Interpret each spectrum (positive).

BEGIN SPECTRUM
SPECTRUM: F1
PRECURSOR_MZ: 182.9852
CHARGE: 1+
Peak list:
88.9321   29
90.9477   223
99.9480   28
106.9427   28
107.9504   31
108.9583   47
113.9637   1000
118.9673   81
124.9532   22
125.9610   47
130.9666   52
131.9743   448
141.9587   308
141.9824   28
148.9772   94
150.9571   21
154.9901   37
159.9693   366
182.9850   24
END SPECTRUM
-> Likely iron adduct ion: FeC5H7N2O2+. RT = 11.3 min

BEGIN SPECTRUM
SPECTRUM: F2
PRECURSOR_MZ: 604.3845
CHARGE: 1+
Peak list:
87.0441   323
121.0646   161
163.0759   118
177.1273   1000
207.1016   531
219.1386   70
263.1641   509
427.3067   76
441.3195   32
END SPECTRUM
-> Main product ions: 207.1016 C12H15O3+, 177.1273 C12H17O+. [M+NH4]+ of C34H50O8, probably Cc1cc(CCC(=O)OCCOCCOCCOC(=O)CCc2cc(C)c(O)c(C(C)(C)C)c2)cc(C(C)(C)C)c1O. Class: Benzene and substituted derivatives. RT = 11.3 min.
Candidates for C34H50O8 [M+NH4]+, with the chance of each: Cc1cc(CCC(=O)OCCOCCOCCOC(=O)CCc2cc(C)c(O)c(C(C)(C)C)c2)cc(C(C)(C)C)c1O 0.84 | none of these 0.16

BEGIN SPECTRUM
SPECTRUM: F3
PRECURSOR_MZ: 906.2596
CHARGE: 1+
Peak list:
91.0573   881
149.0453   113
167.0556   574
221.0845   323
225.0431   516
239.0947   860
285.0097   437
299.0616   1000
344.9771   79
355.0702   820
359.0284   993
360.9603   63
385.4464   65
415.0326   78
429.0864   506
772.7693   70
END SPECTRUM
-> Likely siloxane background ion. RT = 11.3 min

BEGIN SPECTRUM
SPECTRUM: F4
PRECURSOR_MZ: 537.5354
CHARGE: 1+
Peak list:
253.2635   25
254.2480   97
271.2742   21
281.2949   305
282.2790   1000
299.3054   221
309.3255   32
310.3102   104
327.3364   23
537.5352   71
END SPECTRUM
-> Tentatively N-[2-(hexadecanoylamino)ethyl]hexadecanamide, CCCCCCCCCCCCCCCC(=O)NCCNC(=O)CCCCCCCCCCCCCCC or a related isomer (C34H68N2O2, [M+H]+). Class: Fatty Acyls. RT = 11.1 min.
Candidates for C34H68N2O2 [M+H]+, with the chance of each: N-[2-(hexadecanoylamino)ethyl]hexadecanamide, CCCCCCCCCCCCCCCC(=O)NCCNC(=O)CCCCCCCCCCCCCCC 0.57 | CCCCCCCCCCCCCCCCCC(=O)NCCNC(=O)CCCCCCCCCCCCC (in silico) 0.04 | none of these 0.39

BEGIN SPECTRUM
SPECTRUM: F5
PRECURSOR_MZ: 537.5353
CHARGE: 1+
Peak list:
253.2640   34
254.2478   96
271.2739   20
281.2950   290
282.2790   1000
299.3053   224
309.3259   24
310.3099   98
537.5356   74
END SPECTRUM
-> Tentatively N-[2-(hexadecanoylamino)ethyl]hexadecanamide, CCCCCCCCCCCCCCCC(=O)NCCNC(=O)CCCCCCCCCCCCCCC or a related isomer (C34H68N2O2, [M+H]+). Class: Fatty Acyls. RT = 11.2 min.
Candidates for C34H68N2O2 [M+H]+, with the chance of each: N-[2-(hexadecanoylamino)ethyl]hexadecanamide, CCCCCCCCCCCCCCCC(=O)NCCNC(=O)CCCCCCCCCCCCCCC 0.57 | CCCCCCCCCCCCCCCCCC(=O)NCCNC(=O)CCCCCCCCCCCCC (in silico) 0.04 | none of these 0.39

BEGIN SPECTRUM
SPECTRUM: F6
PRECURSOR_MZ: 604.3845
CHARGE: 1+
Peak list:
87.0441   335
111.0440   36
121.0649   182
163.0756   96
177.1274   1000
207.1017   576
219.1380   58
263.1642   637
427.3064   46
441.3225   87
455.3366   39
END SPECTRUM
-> Peaks explained: 263.1642 C16H23O3+, 207.1017 C12H15O3+, 177.1274 C12H17O+. [M+NH4]+ of C34H50O8, probably Cc1cc(CCC(=O)OCCOCCOCCOC(=O)CCc2cc(C)c(O)c(C(C)(C)C)c2)cc(C(C)(C)C)c1O. Class: Benzene and substituted derivatives. RT = 11.2 min.
Candidates for C34H50O8 [M+NH4]+, with the chance of each: Cc1cc(CCC(=O)OCCOCCOCCOC(=O)CCc2cc(C)c(O)c(C(C)(C)C)c2)cc(C(C)(C)C)c1O 0.84 | none of these 0.16

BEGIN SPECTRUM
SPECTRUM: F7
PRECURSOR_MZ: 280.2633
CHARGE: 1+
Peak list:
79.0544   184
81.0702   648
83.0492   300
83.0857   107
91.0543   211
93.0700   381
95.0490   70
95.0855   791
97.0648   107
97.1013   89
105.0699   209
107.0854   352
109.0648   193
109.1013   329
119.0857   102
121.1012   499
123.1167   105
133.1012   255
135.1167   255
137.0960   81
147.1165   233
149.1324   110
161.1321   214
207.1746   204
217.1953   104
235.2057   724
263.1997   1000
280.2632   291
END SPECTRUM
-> Precursor loses C2H7N to 235.2057. Best ion formula, uncertain: C18H34NO+. RT = 11.1 min

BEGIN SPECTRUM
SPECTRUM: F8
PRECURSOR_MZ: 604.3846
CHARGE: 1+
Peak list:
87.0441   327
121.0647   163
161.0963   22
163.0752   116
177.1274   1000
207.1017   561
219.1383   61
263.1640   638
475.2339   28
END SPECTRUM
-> [M+NH4]+ of C34H50O8, probably Cc1cc(CCC(=O)OCCOCCOCCOC(=O)CCc2cc(C)c(O)c(C(C)(C)C)c2)cc(C(C)(C)C)c1O. Class: Benzene and substituted derivatives. RT = 11.1 min.
Candidates for C34H50O8 [M+NH4]+, with the chance of each: Cc1cc(CCC(=O)OCCOCCOCCOC(=O)CCc2cc(C)c(O)c(C(C)(C)C)c2)cc(C(C)(C)C)c1O 0.85 | none of these 0.15

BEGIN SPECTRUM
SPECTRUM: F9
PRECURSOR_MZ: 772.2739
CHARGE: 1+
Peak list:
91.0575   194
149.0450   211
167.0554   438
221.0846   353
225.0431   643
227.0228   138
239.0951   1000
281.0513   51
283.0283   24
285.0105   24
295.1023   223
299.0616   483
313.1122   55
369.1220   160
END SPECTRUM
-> Likely siloxane background ion. RT = 11.1 min

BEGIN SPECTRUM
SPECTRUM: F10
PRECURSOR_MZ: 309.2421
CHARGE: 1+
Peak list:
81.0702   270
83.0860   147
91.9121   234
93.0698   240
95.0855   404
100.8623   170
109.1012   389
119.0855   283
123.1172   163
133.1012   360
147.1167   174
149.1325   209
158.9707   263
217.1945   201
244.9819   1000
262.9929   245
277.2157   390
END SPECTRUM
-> Precursor loses CH4O to 277.2157. Ion formula C19H33O3+; adduct and structure open. Class: Fatty Acyls. A better scan would help confirm this. RT = 11.1 min

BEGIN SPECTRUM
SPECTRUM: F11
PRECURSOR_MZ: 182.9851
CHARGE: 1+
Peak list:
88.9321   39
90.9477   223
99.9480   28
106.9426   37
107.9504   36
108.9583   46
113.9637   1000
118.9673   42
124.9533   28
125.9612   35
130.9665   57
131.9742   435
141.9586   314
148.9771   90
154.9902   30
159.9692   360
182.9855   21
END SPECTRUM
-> Likely iron adduct ion: FeC5H7N2O2+. RT = 11.1 min

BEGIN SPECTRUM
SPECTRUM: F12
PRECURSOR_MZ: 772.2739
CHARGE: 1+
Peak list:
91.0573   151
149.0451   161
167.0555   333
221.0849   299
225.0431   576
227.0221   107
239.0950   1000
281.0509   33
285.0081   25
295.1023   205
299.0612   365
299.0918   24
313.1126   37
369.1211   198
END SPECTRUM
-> Likely siloxane background ion. RT = 11.2 min

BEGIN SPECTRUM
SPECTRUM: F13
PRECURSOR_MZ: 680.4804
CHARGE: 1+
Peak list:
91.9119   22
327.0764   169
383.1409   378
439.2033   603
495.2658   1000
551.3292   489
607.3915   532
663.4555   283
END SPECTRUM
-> Precursor loses NH3 to 663.4555. Fragment formulas: 607.3915 C38H56O4P+, 551.3292 C34H48O4P+, 495.2658 C30H40O4P+, 439.2033 C26H32O4P+. [M+NH4]+ of C42H63O4P, probably Tris(2,4-di-tert-butylphenyl)phosphate, CC(C)(C)c1ccc(OP(=O)(Oc2ccc(C(C)(C)C)cc2C(C)(C)C)Oc2ccc(C(C)(C)C)cc2C(C)(C)C)c(C(C)(C)C)c1. Class: Organic phosphoric acids and derivatives. RT = 11.1 min.
Candidates for C42H63O4P [M+NH4]+, with the chance of each: Tris(2,4-di-tert-butylphenyl)phosphate, CC(C)(C)c1ccc(OP(=O)(Oc2ccc(C(C)(C)C)cc2C(C)(C)C)Oc2ccc(C(C)(C)C)cc2C(C)(C)C)c(C(C)(C)C)c1 0.84 | none of these 0.16

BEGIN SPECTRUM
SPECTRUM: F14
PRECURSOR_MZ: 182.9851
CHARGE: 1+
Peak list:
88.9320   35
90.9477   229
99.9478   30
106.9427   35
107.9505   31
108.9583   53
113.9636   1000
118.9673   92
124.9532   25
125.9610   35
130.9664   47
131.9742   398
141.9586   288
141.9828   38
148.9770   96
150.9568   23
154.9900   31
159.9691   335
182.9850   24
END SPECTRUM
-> Likely iron adduct ion: FeC5H7N2O2+. RT = 11.4 min

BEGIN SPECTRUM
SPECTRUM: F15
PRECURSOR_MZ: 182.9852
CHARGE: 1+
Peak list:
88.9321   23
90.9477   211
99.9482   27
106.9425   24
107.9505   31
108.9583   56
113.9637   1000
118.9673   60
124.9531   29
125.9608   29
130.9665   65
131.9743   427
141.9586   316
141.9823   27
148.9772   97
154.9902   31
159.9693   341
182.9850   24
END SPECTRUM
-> Likely iron adduct ion: FeC5H7N2O2+. RT = 11.2 min

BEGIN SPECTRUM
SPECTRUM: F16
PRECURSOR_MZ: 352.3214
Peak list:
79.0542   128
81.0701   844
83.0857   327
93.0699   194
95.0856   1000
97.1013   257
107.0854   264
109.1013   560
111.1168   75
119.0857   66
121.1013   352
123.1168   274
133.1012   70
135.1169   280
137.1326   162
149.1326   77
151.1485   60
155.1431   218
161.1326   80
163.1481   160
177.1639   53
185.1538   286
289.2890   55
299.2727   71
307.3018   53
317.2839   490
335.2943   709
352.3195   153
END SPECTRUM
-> Precursor loses NH3 to 335.2943, H2O + NH3 to 317.2839. Tentatively the lipid FA 22:3 (C22H38O2, [M+NH4]+). RT = 11.1 min

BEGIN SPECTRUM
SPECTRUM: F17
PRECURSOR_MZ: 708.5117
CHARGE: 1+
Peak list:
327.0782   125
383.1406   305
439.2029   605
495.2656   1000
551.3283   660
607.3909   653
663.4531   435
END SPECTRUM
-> Precursor loses C2H7N to 663.4531. Tentative formulas, best first: C44H71NO4P+, score 0.16. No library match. RT = 11.1 min

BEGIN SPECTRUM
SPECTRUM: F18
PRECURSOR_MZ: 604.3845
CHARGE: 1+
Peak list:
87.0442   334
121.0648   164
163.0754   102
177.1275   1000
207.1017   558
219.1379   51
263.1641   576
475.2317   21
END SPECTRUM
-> Peaks explained: 263.1641 C16H23O3+, 207.1017 C12H15O3+, 177.1275 C12H17O+, 163.0754 C10H11O2+, 121.0648 C8H9O+, 87.0442 C4H7O2+. [M+NH4]+ of C34H50O8, probably Cc1cc(CCC(=O)OCCOCCOCCOC(=O)CCc2cc(C)c(O)c(C(C)(C)C)c2)cc(C(C)(C)C)c1O. Class: Benzene and substituted derivatives. RT = 10.9 min.
Candidates for C34H50O8 [M+NH4]+, with the chance of each: Cc1cc(CCC(=O)OCCOCCOCCOC(=O)CCc2cc(C)c(O)c(C(C)(C)C)c2)cc(C(C)(C)C)c1O 0.85 | none of these 0.15

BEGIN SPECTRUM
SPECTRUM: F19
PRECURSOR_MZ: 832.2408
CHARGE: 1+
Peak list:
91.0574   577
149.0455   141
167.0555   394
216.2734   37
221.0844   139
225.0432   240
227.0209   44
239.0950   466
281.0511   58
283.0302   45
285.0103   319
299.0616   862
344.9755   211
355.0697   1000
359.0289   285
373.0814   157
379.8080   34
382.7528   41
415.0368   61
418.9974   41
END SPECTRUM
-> Likely siloxane background ion. RT = 11.1 min

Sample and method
Source given for the study: environmental samples
Instrument: Q Exactive
Preparation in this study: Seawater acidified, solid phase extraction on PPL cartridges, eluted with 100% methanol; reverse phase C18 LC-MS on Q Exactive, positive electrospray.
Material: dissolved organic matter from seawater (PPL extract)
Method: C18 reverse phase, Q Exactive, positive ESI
Extract: solid phase extraction (PPL), methanol
Title: Lab ETNP 2017 and 2018
MassIVE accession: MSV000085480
